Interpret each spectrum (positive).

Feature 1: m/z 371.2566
105.070	24	C8H9+
107.086	23	C8H11+
119.085	25	C9H11+
121.100	21	C9H13+
131.087	35	C10H11+
133.101	46	C10H13+
135.117	19	C10H15+
143.085	26	C11H11+
145.101	49	C11H13+
147.116	45	C11H15+
149.130	16
157.103	20
159.116	48	C12H15+
161.132	40	C12H17+
163.110	16	C11H15O+
169.100	19	C13H13+
171.116	25	C13H15+
173.133	32	C13H17+
183.116	16	C14H15+
185.133	25	C14H17+
187.147	26	C14H19+
195.137	32	C12H19O2+
197.131	20	C15H17+
199.148	43	C15H19+
209.130	22	C16H17+
211.148	23	C16H19+
213.162	38	C16H21+
227.179	26	C17H23+
233.155	16	C15H21O2+
245.153	16	C16H21O2+
247.170	16	C16H23O2+
252.189	16
337.255	38
347.240	22
355.263	100
357.224	45
Interpretation: Composition C24H35O3+; not identified further. May be an in-source fragment. Estimated probability 1.00. RT = 5.5 min

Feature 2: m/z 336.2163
105.071	19	C8H9+
106.075	12
109.070	8
109.101	9	C8H13+
111.043	18	C6H7O2+
119.085	26	C9H11+
120.080	15	C8H10N+
121.099	16	C9H13+
129.073	14
133.065	17	C9H9O+
133.102	22	C10H13+
143.081	10
144.103	24	C7H14NO2+
145.102	15	C11H13+
147.116	100	C11H15+
148.120	11
157.049	32	C7H9O4+
157.101	9	C12H13+
159.115	11	C12H15+
168.084	8
173.132	18	C13H17+
175.114	19	C12H15O+
181.057	18
190.120	12
193.119	9
209.134	10	C16H17+
211.101	15
229.153	12
272.196	11
274.217	14	C18H28NO+
275.220	9
277.142	30	C16H21O4+
293.226	8
319.704	10
334.240	18
336.216	43	C19H30NO4+ precursor
Interpretation: Tentative composition C19H30NO4+. Estimated probability 0.52. RT = 5.5 min

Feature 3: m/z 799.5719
143.120	7
145.049	5	C6H9O4+
145.107	5
159.117	5	C12H15+
171.124	5
183.110	5
185.128	4
191.161	4
211.147	9	C16H19+
217.117	14
218.121	9
229.115	4
229.160	5	C16H21O+
231.173	6	C16H23O+
241.196	5	C18H25+
245.148	5
247.168	13	C16H23O2+
248.170	4
259.168	6	C17H23O2+
261.183	11	C17H25O2+
312.168	4
319.245	6
337.254	23	C24H33O+
338.253	8
353.243	6
355.263	100	C24H35O2+
356.265	44
357.260	6
373.273	91	C24H37O3+
374.276	22
375.200	4	C18H31O8+
413.238	5
470.263	5
496.259	4
583.344	6
687.331	4
Interpretation: Tentative composition C48H79O9+. Another ion of the same compound would help confirm this. Estimated probability 0.77. RT = 5.6 min

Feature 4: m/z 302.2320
98.973	5
103.074	7	C5H11O2+
105.072	6	C8H9+
110.984	5
111.043	5	C6H7O2+
111.083	5
112.991	6
120.080	11	C8H10N+
123.116	19	C9H15+
129.085	10
131.001	8
133.096	9
136.117	7
141.073	6
141.126	8	C9H17O+
142.062	6
143.085	9	C11H11+
144.101	48	C7H14NO2+
145.104	6
159.079	6	C11H11O+
159.137	20	C9H19O2+
172.097	6	C8H14NO3+
180.101	14
185.133	5	C14H17+
186.086	5
198.875	6
200.082	8
207.766	5
224.114	5
241.128	6
243.157	77	C13H23O4+
244.162	15
248.179	5
259.123	6
300.168	5
302.233	100	C16H32NO4+ precursor
Interpretation: A weak lead: CAR 9:0, C16H31NO4, [M+H]+. Estimated probability 0.69. RT = 5.6 min

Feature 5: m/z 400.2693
93.069	13	C7H9+
95.086	16	C7H11+
105.069	27	C8H9+
107.084	7
108.091	8
109.068	10
109.101	13	C8H13+
119.082	9
123.082	7	C8H11O+
123.114	13
130.064	9	C9H8N+
133.099	15
135.081	7	C9H11O+
135.116	35	C10H15+
141.068	8	C11H9+
144.102	24	C7H14NO2+
145.103	8
151.146	8
153.126	25	C10H17O+
161.132	46	C12H17+
166.090	15
179.142	37	C12H19O+
183.115	8	C14H15+
185.133	12	C14H17+
197.153	18	C12H21O2+
209.137	7	C9H21O5+
219.138	7	C14H19O2+
221.153	9	C14H21O2+
253.129	7
257.151	7
274.212	7
300.146	10	C14H22NO6+
323.180	12
364.277	8
398.253	22
400.268	100	C21H38NO6+ precursor
Interpretation: Tentative composition C21H38NO6+. A better scan would help confirm this. Estimated probability 0.60. RT = 5.6 min

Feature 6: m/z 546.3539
95.062	2
110.071	24	C5H8N3+
145.100	2
156.077	100	C6H10N3O2+
157.079	7
161.131	2
177.130	2
185.135	2
209.132	2
211.145	2
213.166	2
225.167	2
227.141	3
229.157	2
253.094	2
255.174	2
295.208	3
319.241	6
320.244	2
337.253	14	C24H33O+
338.255	4
355.266	2
446.314	6	C29H40N3O+
447.317	2
464.324	2
474.314	2
492.321	35	C30H42N3O3+
493.322	12
494.326	4
510.332	34	C30H44N3O4+
511.334	11
512.336	2
528.342	28	C30H46N3O5+
529.344	10
530.347	3
546.354	70	C30H48N3O6+ precursor
Interpretation: [M+H]+ of C30H47N3O6; best candidate, uncertain: His-CA, CC(CCC(=O)NC(Cc1cnc[nH]1)C(=O)O)C1CCC2C3C(O)CC4CC(O)CCC4(C)C3CC(O)C12C. Likely class: Steroids and steroid derivatives. Estimated probability 0.52. RT = 5.6 min.
Candidates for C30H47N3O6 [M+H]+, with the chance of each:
- His-CA, CC(CCC(=O)NC(Cc1cnc[nH]1)C(=O)O)C1CCC2C3C(O)CC4CC(O)CCC4(C)C3CC(O)C12C, p=52%
- other, p=48%

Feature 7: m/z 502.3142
102.056	4	C4H8NO2+
120.082	5	C8H10N+
127.070	4
130.067	5	C9H8N+
131.084	4	C10H11+
133.101	6	C10H13+
145.100	4	C11H13+
160.131	3
161.094	3
162.115	4
166.090	4
171.114	3
173.092	4
183.153	3
200.110	4
211.149	4	C16H19+
257.182	13
260.083	3
264.093	4
265.195	3	C20H25+
299.172	3
307.144	4
308.141	4
313.218	4	C21H29O2+
376.177	4	C20H26NO6+
391.243	3
425.192	4
448.282	5	C29H38NO3+
466.294	7	C29H40NO4+
467.301	5
484.306	28	C29H42NO5+
484.392	3
485.309	10
499.320	4
500.357	5
502.314	100	C29H44NO6+ precursor
Interpretation: Tentative composition C29H44NO6+. A better scan would help confirm this. Estimated probability 0.65. RT = 5.6 min

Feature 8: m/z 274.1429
100.008	4
102.048	4
105.031	6
105.072	5
110.066	6
115.054	27	C9H7+
119.050	6	C8H7O+
123.044	24	C7H7O2+
124.047	7
130.066	4	C9H8N+
131.015	4
133.066	11	C9H9O+
143.049	25	C10H7O+
144.054	5
144.088	5
147.043	46	C9H7O2+
147.113	4
149.107	5
150.093	6	C9H12NO+
151.096	18
152.105	25	C9H14NO+
160.129	4
161.060	38	C10H9O2+
162.066	7
171.043	14	C11H7O2+
173.137	4
187.055	5
189.054	100	C11H9O3+
189.116	6
190.059	11
194.090	5
196.097	4	C10H14NO3+
204.103	4	C12H14NO2+
222.113	6	C12H16NO3+
258.166	4
274.142	22	C16H20NO3+ precursor
Interpretation: [M+H]+ of C16H19NO3; best candidate, uncertain: O=C(C=CC=Cc1ccc(O)c(O)c1)N1CCCCC1. Estimated probability 0.63. RT = 5.7 min.
Candidates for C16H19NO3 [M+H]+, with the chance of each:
- O=C(C=CC=Cc1ccc(O)c(O)c1)N1CCCCC1, p=63%
- O=C(C=CC=Cc1cccc(O)c1O)N1CCCCC1 (in silico), p=3%
- other, p=34%

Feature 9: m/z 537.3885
128.068	8
129.102	26	C6H13N2O+
130.086	24	C6H12NO2+
133.099	7	C10H13+
147.112	23	C6H15N2O2+
148.060	23	C5H10NO4+
149.131	5	C11H17+
185.130	6
199.147	7	C15H19+
209.130	11	C11H17N2O2+
211.143	7	C11H19N2O2+
213.164	13	C16H21+
223.146	7
225.162	6
227.141	12
227.178	6
229.158	11	C16H21O+
241.196	6	C18H25+
295.206	6	C21H27O+
319.238	24	C19H31N2O2+
320.243	8
335.232	5	C19H31N2O3+
337.250	48	C19H33N2O3+
338.255	11
355.262	8	C19H35N2O4+
457.334	7	C29H45O4+
465.349	5	C30H45N2O2+
483.356	54	C30H47N2O3+
484.301	12
484.358	27	C27H50NO6+
501.366	39	C30H49N2O4+
502.370	16
503.370	6
519.375	29	C30H51N2O5+
520.379	13
537.389	100	C30H53N2O6+ precursor
Interpretation: [M+H]+ of C30H52N2O6; best candidate, uncertain: Lys-CA, CC(CCC(=O)NC(CCCCN)C(=O)O)C1CCC2C3C(O)CC4CC(O)CCC4(C)C3CC(O)C12C. Estimated probability 0.54. RT = 5.7 min.
Candidates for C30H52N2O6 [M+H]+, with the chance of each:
- Lys-CA, CC(CCC(=O)NC(CCCCN)C(=O)O)C1CCC2C3C(O)CC4CC(O)CCC4(C)C3CC(O)C12C, p=54%
- other, p=46%

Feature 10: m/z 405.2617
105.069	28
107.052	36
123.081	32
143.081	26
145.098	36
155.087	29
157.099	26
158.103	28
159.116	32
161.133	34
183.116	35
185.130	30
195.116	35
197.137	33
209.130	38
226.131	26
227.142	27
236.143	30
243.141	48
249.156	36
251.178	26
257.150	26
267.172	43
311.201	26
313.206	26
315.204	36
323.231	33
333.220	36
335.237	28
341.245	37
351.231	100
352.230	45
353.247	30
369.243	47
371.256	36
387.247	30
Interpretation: Tentative composition C24H37O5+. Some main peaks are unassigned, so the spectrum may be mixed. RT = 5.7 min

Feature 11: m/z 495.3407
105.068	38	C3H9N2O2+
126.091	17	C7H12NO+
131.082	16	C5H11N2O2+
133.100	24	C10H13+
144.065	17	C6H10NO3+
156.081	15	C11H10N+
162.110	24
180.100	18	C10H14NO2+
183.115	16	C14H15+
187.108	27	C8H15N2O3+
199.139	17
209.130	19	C11H17N2O2+
213.125	28
213.163	16	C16H21+
215.175	15	C11H23N2O2+
224.149	15	C9H22NO5+
227.139	22	C11H19N2O3+
229.163	15
230.157	15
253.130	16
263.124	16	C10H19N2O6+
289.120	17
295.206	17
313.253	16	C22H33O+
319.239	16
329.155	16
330.170	16
337.253	51
381.194	15
424.280	36
441.307	100
442.313	25
459.317	48	C27H43N2O4+
460.329	17
477.329	21	C27H45N2O5+
495.338	24	C27H47N2O6+ precursor
Interpretation: Tentative composition C27H47N2O6+. A better scan would help confirm this. Estimated probability 0.82. RT = 5.7 min

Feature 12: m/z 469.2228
107.086	25	C8H11+
119.085	23	C9H11+
131.083	24
145.100	29	C11H13+
149.098	19	C10H13O+
149.133	23	C11H17+
157.101	28	C12H13+
159.120	26
175.111	30	C12H15O+
183.114	37
197.130	24	C15H17+
199.147	25	C15H19+
223.145	31
227.143	54	C16H19O+
229.159	44	C16H21O+
241.154	23
243.174	22	C17H23O+
251.178	35	C19H23+
279.212	28	C21H27+
291.213	19
293.224	23	C22H29+
305.225	24	C23H29+
307.241	20	C23H31+
317.226	38	C24H29+
323.235	53	C23H31O+
324.234	29
335.235	100	C24H31O+
336.237	30
341.245	21
345.142	71
346.146	29
353.244	75	C24H33O2+
354.250	28
429.260	23
433.202	41	C27H29O5+
451.210	66	C27H31O6+
Interpretation: Tentative composition C27H33O7+. Estimated probability 0.56. RT = 5.7 min

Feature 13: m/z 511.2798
100.075	29	C5H10NO+
105.069	13	C8H9+
107.083	10	C3H11N2O2+
117.071	10	C9H9+
118.085	16	C5H12NO2+
130.085	44	C6H12NO2+
131.084	19	C10H11+
144.100	43
145.101	20
159.113	26	C7H15N2O2+
161.131	12	C12H17+
183.062	14	C4H11N2O6+
185.130	10	C9H17N2O2+
187.146	11	C14H19+
200.127	13	C10H18NO3+
201.162	10	C15H21+
213.161	25	C11H21N2O2+
227.142	11	C16H19O+
227.176	10	C12H23N2O2+
228.142	11	C12H22NOS+
274.110	11
319.242	11
320.242	14
331.190	36
332.188	12
337.248	15
338.255	13
353.243	11
380.295	14	C23H42NOS+
450.271	12
454.329	36
455.329	41
456.331	14
491.351	11
509.355	11
511.278	100	C26H43N2O6S+ precursor
Interpretation: Tentative composition C26H43N2O6S+. A better scan would help confirm this. Estimated probability 0.68. RT = 5.8 min.
Candidates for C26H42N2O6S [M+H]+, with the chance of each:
- Leukotriene d4 methyl ester, CCCCCC=CCC=CC=CC=CC(SCC(N)C(=O)NCC(=O)O)C(O)CCCC(=O)OC, p=25%
- other, p=75%

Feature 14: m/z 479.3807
109.099	9	C8H13+
128.103	9
153.126	7	C10H17O+
157.099	10	C7H13N2O2+
159.118	11	C12H15+
161.129	10	C7H17N2O2+
172.093	11
175.112	8	C12H15O+
182.064	10
185.128	8	C9H17N2O2+
197.130	10
199.146	19
209.131	8	C16H17+
211.147	8	C16H19+
213.162	18
225.160	11	C12H21N2O2+
227.141	14
255.163	11
293.222	9	C17H29N2O2+
299.135	7
313.101	9
319.240	14	C19H31N2O2+
335.236	11	C19H31N2O3+
337.248	33	C19H33N2O3+
371.255	8
408.323	32
409.326	11
425.348	80
426.300	21
426.353	29
443.359	37	C28H47N2O2+
444.365	24
461.368	39
462.366	16
463.379	10
479.381	100	C28H51N2O4+ precursor
Interpretation: Tentatively Putrescine-CA, CC(CCC(=O)NCCCCN)C1CCC2C3C(O)CC4CC(O)CCC4(C)C3CC(O)C12C or a related isomer (C28H50N2O4, [M+H]+). Likely class: Steroids and steroid derivatives. Estimated probability 0.60. RT = 5.8 min.
Candidates, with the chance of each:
- Putrescine-CA, CC(CCC(=O)NCCCCN)C1CCC2C3C(O)CC4CC(O)CCC4(C)C3CC(O)C12C as [M+H]+, p=13%
- CC(CCC(=O)NCCN(C)C)C1CCC2C3C(O)CC4CC(O)CCC4(C)C3CC(O)C12C as [M+H]+, p=11%
- CC(CCC(=O)NCCCCN)C1CCC2C3C(O)C(O)C4CC(O)CCC4(C)C3CCC12C as [M+H]+ (in silico), p=9%
- CC(CCC(=O)NCC1CC1)C1CCC2C3C(O)CC4CC(O)CCC4(C)C3CC(O)C12C as [M+NH4]+, p=7%
- other, p=60%

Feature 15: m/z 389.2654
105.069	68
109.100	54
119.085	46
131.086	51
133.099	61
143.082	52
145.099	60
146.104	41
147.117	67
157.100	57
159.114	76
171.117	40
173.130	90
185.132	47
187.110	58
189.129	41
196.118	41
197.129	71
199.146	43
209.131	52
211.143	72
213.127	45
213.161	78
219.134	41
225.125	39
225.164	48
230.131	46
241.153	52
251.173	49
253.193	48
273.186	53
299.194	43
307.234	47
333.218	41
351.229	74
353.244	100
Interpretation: Composition C24H37O4+; not identified further. RT = 5.8 min

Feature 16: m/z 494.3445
104.070	23	C4H10NO2+
107.083	14
119.084	15	C9H11+
121.098	15
140.104	12
145.102	22	C11H13+
147.116	15	C11H15+
159.115	15	C12H15+
161.129	20
163.109	11
169.099	12	C13H13+
171.114	11
186.113	34	C9H16NO3+
187.149	12	C14H19+
199.145	16
209.131	21	C16H17+
211.147	18	C16H19+
213.164	24	C16H21+
223.147	13	C17H19+
225.160	15
227.140	31
227.177	15	C17H23+
229.151	21
237.161	11	C18H21+
239.176	13
243.171	11
245.151	15	C16H21O2+
295.238	12
319.240	42
337.249	100
439.362	32
440.313	64	C28H42NO3+
441.314	18
457.372	21
458.377	15
475.383	14
Interpretation: Tentatively CCOC(=O)CNC(=O)CCC(C)C1CCC2C3C(O)CC4CC(O)CCC4(C)C3CC(O)C12C or a related isomer (C28H47NO6, [M+H]+). Likely class: Steroids and steroid derivatives. Estimated probability 0.51. RT = 5.9 min.
Candidates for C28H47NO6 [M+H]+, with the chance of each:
- CCOC(=O)CNC(=O)CCC(C)C1CCC2C3C(O)CC4CC(O)CCC4(C)C3CC(O)C12C, p=15%
- other, p=85%

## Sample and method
The study covers: Homo sapiens, Rattus norvegicus
Instrument: maXis
Preparation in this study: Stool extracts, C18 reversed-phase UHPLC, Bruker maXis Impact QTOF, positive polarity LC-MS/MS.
Material: stool
Method: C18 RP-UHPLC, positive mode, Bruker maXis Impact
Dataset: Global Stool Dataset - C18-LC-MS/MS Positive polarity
Keywords: Stool
MassIVE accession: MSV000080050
